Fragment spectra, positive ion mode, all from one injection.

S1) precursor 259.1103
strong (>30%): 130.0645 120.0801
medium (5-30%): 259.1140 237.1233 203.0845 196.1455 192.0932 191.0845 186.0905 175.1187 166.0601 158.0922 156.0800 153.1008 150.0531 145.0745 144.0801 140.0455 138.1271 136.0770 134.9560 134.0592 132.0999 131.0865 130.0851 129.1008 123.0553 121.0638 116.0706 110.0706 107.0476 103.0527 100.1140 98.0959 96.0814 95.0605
Low-mass fragments fit 116.0706 C5H10NO2+, 98.0959 C6H12N+, 96.0814 C6H10N+, 95.0605 C5H7N2+. Candidate ion formulas, none certain: C11H19N2O3S+ (score 0.37, explains 90%). Retention 220 s.

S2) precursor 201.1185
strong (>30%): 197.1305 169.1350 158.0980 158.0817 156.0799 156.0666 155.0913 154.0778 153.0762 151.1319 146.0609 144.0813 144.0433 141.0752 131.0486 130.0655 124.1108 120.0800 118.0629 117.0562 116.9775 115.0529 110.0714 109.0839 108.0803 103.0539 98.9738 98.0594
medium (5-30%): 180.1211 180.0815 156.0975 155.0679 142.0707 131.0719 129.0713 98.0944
Mass differences fit CH3NO to 156.0975. Retention 222 s.

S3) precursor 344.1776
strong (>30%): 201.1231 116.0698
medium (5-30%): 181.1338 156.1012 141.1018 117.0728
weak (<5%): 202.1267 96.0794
Ion C15H26N3O6+, likely [M+H]+ of C15H25N3O6; structure open. Class: Carboxylic acids and derivatives. Retention 224 s.
Fragment ions: m/z 201.1231 C9H17N2O3+; m/z 181.1338 C10H17N2O+; m/z 156.1012 C8H14NO2+; m/z 141.1018 C7H13N2O+; m/z 116.0698 C5H10NO2+; m/z 96.0794 C6H10N+
Structure candidates for C15H25N3O6 [M+H]+, most likely first: Asp-Ile-Pro, CCC(C)C(NC(=O)C(N)CC(=O)O)C(=O)N1CCCC1C(=O)O 0.28; Asp-Leu-Pro, CC(C)CC(NC(=O)C(N)CC(=O)O)C(=O)N1CCCC1C(=O)O 0.05; not listed 0.67

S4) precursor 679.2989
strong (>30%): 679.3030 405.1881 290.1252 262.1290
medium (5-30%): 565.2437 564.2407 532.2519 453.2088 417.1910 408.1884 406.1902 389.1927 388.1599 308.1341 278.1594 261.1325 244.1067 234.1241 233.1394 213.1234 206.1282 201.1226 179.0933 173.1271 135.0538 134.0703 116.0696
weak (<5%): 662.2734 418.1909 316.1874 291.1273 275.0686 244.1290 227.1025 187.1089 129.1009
Best ion formula, uncertain: C29H43N8O11+. Retention 228 s.
Fragment ions: m/z 679.3030 precursor; m/z 662.2734 C29H40N7O11+; m/z 244.1067 C13H14N3O2+; m/z 213.1234 C10H17N2O3+; m/z 206.1282 C11H16N3O+; m/z 201.1226 C9H17N2O3+; m/z 173.1271 C8H17N2O2+; m/z 135.0538 C7H7N2O+; m/z 134.0703 C7H8N3+; m/z 116.0696 C5H10NO2+

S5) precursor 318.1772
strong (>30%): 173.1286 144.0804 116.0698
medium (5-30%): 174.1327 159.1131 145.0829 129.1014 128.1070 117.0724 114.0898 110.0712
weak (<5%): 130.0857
Low-mass fragments fit 116.0698 C5H10NO2+. Candidate ion formulas, none certain: C17H24N3O3+ (score 0.33, explains 91%). Retention 233 s.

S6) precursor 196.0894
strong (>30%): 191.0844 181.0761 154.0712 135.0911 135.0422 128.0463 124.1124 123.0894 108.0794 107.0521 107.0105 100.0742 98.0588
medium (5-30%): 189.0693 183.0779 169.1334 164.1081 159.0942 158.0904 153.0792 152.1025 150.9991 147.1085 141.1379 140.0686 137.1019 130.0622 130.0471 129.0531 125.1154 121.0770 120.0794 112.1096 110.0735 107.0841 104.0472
No confident match or formula. Retention 234 s.

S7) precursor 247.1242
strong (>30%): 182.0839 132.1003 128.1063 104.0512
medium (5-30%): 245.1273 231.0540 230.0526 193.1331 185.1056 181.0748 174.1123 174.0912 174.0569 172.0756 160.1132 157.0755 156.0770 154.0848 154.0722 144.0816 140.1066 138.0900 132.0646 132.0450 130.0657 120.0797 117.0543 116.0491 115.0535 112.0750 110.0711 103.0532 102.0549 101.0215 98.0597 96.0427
Low-mass fragments fit 102.0549 C4H8NO2+. Retention 236 s.

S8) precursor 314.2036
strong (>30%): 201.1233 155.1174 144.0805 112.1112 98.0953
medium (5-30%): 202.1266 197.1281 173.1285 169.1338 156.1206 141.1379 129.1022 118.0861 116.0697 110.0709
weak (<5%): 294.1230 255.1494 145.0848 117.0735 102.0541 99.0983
The ion is C15H28N3O4+. Class: Carboxylic acids and derivatives. A better scan would help confirm this. Retention 238 s.
Fragment ions: m/z 201.1233 C9H17N2O3+; m/z 197.1281 C10H17N2O2+; m/z 173.1285 C8H17N2O2+; m/z 169.1338 C9H17N2O+; m/z 155.1174 C8H15N2O+; m/z 144.0805 C10H10N+; m/z 141.1379 C8H17N2+; m/z 118.0861 C5H12NO2+; m/z 116.0697 C5H10NO2+; m/z 112.1112 C7H14N+; m/z 110.0709 C5H8N3+; m/z 102.0541 C4H8NO2+; m/z 98.0953 C6H12N+

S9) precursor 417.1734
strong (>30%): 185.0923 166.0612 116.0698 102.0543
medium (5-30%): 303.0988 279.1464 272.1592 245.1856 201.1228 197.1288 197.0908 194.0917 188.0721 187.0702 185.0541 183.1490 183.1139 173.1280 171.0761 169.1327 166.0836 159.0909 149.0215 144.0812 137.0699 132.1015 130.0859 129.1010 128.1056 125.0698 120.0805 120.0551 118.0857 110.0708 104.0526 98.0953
Best ion formula, uncertain: C20H25N4O6+. Retention 241 s.
Fragment ions: m/z 245.1856 C17H25O+; m/z 201.1228 C9H17N2O3+; m/z 197.1288 C10H17N2O2+; m/z 197.0908 C9H13N2O3+; m/z 194.0917 C9H12N3O2+; m/z 187.0702 C7H11N2O4+; m/z 185.0923 C8H13N2O3+; m/z 185.0541 C7H9N2O4+; m/z 183.1490 C10H19N2O+; m/z 183.1139 C14H15+; m/z 173.1280 C8H17N2O2+; m/z 171.0761 C7H11N2O3+; m/z 169.1327 C9H17N2O+; m/z 166.0612 C7H8N3O2+; m/z 159.0909 C10H11N2+; m/z 149.0215 C8H5O3+; m/z 144.0812 C10H10N+; m/z 137.0699 C7H9N2O+; m/z 132.1015 C6H14NO2+; m/z 130.0859 C6H12NO2+; m/z 128.1056 C7H14NO+; m/z 125.0698 C6H9N2O+; m/z 120.0805 C8H10N+; m/z 120.0551 C6H6N3+; m/z 118.0857 C5H12NO2+; m/z 116.0698 C5H10NO2+; m/z 110.0708 C5H8N3+; m/z 102.0543 C4H8NO2+; m/z 98.0953 C6H12N+

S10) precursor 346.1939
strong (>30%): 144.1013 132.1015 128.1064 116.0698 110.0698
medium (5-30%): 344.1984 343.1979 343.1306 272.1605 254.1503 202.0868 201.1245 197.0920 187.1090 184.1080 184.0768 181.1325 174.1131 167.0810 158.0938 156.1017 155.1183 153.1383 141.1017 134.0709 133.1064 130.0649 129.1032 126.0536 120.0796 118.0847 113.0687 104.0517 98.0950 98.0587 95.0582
Ion C15H28N3O6+, likely [M+H]+ of C15H27N3O6; structure open. A better scan would help confirm this. Retention 242 s.
Fragment ions: m/z 272.1605 C12H22N3O4+; m/z 254.1503 C12H20N3O3+; m/z 202.0868 C12H12NO2+; m/z 197.0920 C9H13N2O3+; m/z 184.1080 C8H14N3O2+; m/z 184.0768 C12H10NO+; m/z 181.1325 C10H17N2O+; m/z 174.1131 C8H16NO3+; m/z 167.0810 C8H11N2O2+; m/z 158.0938 C11H12N+; m/z 156.1017 C8H14NO2+; m/z 155.1183 C8H15N2O+; m/z 153.1383 C9H17N2+; m/z 144.1013 C7H14NO2+; m/z 141.1017 C7H13N2O+; m/z 134.0709 C7H8N3+; m/z 132.1015 C6H14NO2+; m/z 130.0649 C9H8N+; m/z 128.1064 C7H14NO+; m/z 126.0536 C6H8NO2+; m/z 120.0796 C8H10N+; m/z 118.0847 C5H12NO2+; m/z 116.0698 C5H10NO2+; m/z 113.0687 C5H9N2O+; m/z 110.0698 C5H8N3+; m/z 98.0950 C6H12N+; m/z 98.0587 C5H8NO+; m/z 95.0582 C5H7N2+

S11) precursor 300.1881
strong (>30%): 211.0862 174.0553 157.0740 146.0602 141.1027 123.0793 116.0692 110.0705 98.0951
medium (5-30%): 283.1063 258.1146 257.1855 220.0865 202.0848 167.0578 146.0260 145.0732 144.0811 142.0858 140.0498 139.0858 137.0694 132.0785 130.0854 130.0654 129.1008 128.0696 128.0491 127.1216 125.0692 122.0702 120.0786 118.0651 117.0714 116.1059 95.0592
Low-mass fragments fit 127.1216 C7H15N2+, 116.0692 C5H10NO2+, 98.0951 C6H12N+. Retention 242 s.

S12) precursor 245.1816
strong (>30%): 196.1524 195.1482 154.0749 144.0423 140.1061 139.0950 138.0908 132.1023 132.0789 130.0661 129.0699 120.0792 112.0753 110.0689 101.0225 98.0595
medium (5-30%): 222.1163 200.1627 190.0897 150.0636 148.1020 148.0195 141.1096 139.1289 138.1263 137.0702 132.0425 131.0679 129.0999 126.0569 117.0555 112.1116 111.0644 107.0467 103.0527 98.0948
Low-mass fragments fit 112.1116 C7H14N+, 98.0948 C6H12N+. Candidate ion formulas, none certain: C12H25N2O3+ (score 0.10, explains 63%). Retention 244 s.

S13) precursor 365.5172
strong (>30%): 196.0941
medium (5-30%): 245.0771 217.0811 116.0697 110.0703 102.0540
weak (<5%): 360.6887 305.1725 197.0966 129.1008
Low-mass fragments fit 116.0697 C5H10NO2+, 102.0540 C4H8NO2+. Retention 244 s.

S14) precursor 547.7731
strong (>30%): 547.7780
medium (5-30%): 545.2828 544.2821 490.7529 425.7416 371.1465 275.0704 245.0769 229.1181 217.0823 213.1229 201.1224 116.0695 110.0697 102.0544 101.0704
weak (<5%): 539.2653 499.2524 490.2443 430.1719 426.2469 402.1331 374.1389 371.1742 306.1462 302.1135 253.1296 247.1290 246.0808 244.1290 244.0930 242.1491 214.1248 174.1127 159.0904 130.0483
Low-mass fragments fit 116.0695 C5H10NO2+, 102.0544 C4H8NO2+, 101.0704 C4H9N2O+. Retention 245 s.

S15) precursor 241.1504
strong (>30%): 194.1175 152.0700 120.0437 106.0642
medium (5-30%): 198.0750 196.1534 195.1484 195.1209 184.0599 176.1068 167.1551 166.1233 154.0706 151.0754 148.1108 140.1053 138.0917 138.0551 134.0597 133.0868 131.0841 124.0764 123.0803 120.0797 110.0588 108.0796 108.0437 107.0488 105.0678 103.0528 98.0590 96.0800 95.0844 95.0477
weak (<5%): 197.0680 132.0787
Low-mass fragments fit 167.1551 C10H19N2+. Candidate ion formulas, none certain: C12H21N2O3+ (score 0.50, explains 90%). Retention 246 s.

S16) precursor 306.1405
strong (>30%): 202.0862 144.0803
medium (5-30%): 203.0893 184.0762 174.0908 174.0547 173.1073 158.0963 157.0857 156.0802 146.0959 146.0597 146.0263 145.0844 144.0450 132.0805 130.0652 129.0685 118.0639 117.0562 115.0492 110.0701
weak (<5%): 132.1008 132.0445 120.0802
Best ion formula, uncertain: C15H20N3O4+. Retention 247 s.
Fragment ions: m/z 202.0862 C12H12NO2+; m/z 184.0762 C12H10NO+; m/z 174.0908 C11H12NO+; m/z 174.0547 C10H8NO2+; m/z 173.1073 C11H13N2+; m/z 158.0963 C11H12N+; m/z 156.0802 C11H10N+; m/z 146.0959 C10H12N+; m/z 146.0597 C9H8NO+; m/z 144.0803 C10H10N+; m/z 144.0450 C9H6NO+; m/z 132.1008 C6H14NO2+; m/z 132.0805 C9H10N+; m/z 132.0445 C8H6NO+; m/z 130.0652 C9H8N+; m/z 129.0685 C10H9+; m/z 120.0802 C8H10N+; m/z 118.0639 C8H8N+; m/z 115.0492 C4H7N2O2+; m/z 110.0701 C5H8N3+
Structure candidates for C15H19N3O4 [M+H]+, most likely first: CC(c1c[nH]c2ccccc12)C(NC(=O)C(N)CO)C(=O)O (in silico) 0.12; not listed 0.88

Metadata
Sample origin: Photorhabdus or Xenorhabdus
Acquired on: impact
Preparation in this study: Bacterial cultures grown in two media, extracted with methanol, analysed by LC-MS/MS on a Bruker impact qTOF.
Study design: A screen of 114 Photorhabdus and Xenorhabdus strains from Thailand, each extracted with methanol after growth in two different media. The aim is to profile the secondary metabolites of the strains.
Material: bacterial culture extract
Extract: methanol
Method: Bruker impact qTOF LC-MS/MS
Title: PhotoXeno Thai screen
Repository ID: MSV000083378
